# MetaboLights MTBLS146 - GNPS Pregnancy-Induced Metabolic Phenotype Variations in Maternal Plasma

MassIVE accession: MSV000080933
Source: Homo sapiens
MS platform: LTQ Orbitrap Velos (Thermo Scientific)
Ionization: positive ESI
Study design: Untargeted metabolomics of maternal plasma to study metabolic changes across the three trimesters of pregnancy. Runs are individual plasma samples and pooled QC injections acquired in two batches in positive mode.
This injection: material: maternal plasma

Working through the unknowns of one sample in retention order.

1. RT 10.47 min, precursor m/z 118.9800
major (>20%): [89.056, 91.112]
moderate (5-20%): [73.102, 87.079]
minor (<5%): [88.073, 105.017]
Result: Reads as inorganic or metal-containing ion. This scan alone may not settle the call.

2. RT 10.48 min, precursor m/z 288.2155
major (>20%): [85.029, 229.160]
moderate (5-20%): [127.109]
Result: Tentative composition C15H30NO4+. This scan alone may not settle the call. Some main peaks are unassigned, so the spectrum may be mixed.

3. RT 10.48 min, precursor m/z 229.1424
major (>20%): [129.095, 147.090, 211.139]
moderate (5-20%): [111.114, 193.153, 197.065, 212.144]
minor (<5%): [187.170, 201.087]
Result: Tentative composition C12H21O4+. Some main peaks are unassigned, so the spectrum may be mixed.
